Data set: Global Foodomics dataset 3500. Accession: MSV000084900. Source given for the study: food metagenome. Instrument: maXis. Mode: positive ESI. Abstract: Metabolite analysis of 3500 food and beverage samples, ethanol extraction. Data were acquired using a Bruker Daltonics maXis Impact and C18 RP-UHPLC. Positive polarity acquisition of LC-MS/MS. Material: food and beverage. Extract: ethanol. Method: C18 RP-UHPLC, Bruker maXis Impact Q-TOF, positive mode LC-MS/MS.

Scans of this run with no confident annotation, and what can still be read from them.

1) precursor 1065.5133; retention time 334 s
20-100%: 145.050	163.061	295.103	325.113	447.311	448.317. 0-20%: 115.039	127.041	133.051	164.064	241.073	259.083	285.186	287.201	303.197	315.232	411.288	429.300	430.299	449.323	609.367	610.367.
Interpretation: The ion is C50H81O24+.

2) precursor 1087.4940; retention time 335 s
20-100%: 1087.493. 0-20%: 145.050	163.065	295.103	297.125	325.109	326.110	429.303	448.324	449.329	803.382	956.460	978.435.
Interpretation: Best ion formula, uncertain: C50H80NaO24+. Estimated probability 0.84.

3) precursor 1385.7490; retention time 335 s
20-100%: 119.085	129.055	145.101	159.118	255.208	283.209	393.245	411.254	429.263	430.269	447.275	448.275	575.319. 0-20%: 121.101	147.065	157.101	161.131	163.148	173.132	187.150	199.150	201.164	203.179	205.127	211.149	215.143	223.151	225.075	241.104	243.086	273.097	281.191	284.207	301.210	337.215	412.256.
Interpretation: Best ion formula, uncertain: C70H113O27+.

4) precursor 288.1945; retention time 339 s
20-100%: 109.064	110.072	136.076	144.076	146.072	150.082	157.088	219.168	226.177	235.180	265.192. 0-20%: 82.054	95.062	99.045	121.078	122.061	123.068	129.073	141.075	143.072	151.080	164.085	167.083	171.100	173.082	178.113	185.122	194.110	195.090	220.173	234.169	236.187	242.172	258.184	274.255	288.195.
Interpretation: Low-mass fragments fit 110.072 C5H8N3+, 99.045 C5H7O2+.

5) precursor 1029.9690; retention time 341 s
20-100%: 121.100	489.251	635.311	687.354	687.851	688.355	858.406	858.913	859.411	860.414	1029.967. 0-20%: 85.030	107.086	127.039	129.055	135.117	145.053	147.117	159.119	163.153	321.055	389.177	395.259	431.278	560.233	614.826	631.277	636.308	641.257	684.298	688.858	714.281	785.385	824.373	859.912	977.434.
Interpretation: Low-mass fragments fit 135.117 C10H15+, 107.086 C8H11+.

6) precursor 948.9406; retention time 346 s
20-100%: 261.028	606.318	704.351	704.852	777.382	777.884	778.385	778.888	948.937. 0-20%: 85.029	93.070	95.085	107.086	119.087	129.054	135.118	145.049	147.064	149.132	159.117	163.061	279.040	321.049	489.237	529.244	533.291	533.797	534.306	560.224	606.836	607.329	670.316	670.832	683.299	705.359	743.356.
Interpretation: Low-mass fragments fit 135.118 C10H15+, 119.087 C9H11+, 107.086 C8H11+, 93.070 C7H9+, 85.029 C4H5O2+.

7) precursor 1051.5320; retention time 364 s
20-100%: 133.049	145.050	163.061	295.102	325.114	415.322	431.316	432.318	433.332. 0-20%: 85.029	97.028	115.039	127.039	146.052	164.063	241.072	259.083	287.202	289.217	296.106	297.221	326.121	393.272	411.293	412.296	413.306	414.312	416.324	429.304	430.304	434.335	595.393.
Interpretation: Tentatively Gitonin, CC1CCC2(OC1)OC1CC3C4CCC5CC(OC6OC(CO)C(OC7OC(CO)C(O)C(OC8OCC(O)C(O)C8O)C7OC7OC(CO)C(O)C(O)C7O)C(O)C6O)C(O)CC5(C)C4CCC3(C)C1C2C or a related isomer (C50H82O23, [M+H]+). Likely class: Steroids and steroid derivatives. Estimated probability 0.52.
Candidates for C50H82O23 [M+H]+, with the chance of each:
Gitonin, CC1CCC2(OC1)OC1CC3C4CCC5CC(OC6OC(CO)C(OC7OC(CO)C(O)C(OC8OCC(O)C(O)C8O)C7OC7OC(CO)C(O)C(O)C7O)C(O)C6O)C(O)CC5(C)C4CCC3(C)C1C2C 0.14
something else 0.86

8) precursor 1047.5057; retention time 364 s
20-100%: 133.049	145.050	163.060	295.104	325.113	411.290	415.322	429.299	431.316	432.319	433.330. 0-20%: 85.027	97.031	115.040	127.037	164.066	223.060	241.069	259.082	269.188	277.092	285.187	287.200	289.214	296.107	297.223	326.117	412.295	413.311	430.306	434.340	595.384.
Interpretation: Low-mass fragments fit 145.050 C6H9O4+, 115.040 C5H7O3+.

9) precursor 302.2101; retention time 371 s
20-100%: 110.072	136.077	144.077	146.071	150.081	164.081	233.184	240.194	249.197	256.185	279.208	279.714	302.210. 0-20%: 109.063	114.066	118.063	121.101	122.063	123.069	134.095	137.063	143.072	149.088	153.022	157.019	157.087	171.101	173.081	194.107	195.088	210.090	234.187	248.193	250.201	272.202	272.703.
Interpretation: Low-mass fragments fit 121.101 C9H13+, 110.072 C5H8N3+.

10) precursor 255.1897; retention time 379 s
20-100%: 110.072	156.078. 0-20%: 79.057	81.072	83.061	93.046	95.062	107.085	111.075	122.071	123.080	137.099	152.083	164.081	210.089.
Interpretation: No annotation.

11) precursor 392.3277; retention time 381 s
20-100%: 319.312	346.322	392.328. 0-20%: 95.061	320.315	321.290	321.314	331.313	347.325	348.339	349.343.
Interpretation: Neutral losses: CO2 to 348.339. Likely formula C23H41N3O2 ([M+H]+, ion C23H42N3O2+). Likely class: Carboxylic acids and derivatives. Estimated probability 0.89.
Candidates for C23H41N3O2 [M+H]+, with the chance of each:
CCCCCCCCC=CCCCCCCCNC(Cc1cnc[nH]1)C(=O)O (in silico) 0.09
CCCCCCCCCCCCCCCCC1NC(C(=O)O)Cc2[nH]cnc21 (in silico) 0.06
something else 0.85

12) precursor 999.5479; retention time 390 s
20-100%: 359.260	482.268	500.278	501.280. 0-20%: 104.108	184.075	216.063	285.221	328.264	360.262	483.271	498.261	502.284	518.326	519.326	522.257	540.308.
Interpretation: A weak lead: LPE 20:5, C25H42NO7P, [2M+H]+. Another ion of the same compound would help confirm this. Estimated probability 0.57.

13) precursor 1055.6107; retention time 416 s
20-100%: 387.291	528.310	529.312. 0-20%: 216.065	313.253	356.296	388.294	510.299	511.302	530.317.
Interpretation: Best ion formula, uncertain: C54H93N2O14P2+. Another ion of the same compound would help confirm this. Some main peaks are unassigned, so the spectrum may be mixed.

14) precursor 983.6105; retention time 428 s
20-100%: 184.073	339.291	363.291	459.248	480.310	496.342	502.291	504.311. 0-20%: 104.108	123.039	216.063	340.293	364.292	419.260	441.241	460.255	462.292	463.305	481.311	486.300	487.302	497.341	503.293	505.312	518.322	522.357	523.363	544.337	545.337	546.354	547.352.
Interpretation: A weak lead: LPC 16:2, C24H46NO7P, [2M+H]+. Another ion of the same compound would help confirm this. Estimated probability 0.56.

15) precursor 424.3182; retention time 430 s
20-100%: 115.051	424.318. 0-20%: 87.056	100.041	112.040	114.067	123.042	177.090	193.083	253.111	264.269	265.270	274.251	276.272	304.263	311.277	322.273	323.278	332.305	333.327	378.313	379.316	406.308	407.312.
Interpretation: Neutral losses: H2O to 406.308. Low-mass fragments fit 115.051 C4H7N2O2+, 114.067 C4H8N3O+, 112.040 C5H6NO2+. Formula candidates: C23H42N3O4+ 0.90. The first would be C23H41N3O4 as [M+H]+.

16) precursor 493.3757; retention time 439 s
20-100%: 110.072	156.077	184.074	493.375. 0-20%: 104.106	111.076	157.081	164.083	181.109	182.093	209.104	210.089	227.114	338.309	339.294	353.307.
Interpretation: Low-mass fragments fit 156.077 C6H10N3O2+, 110.072 C5H8N3+.
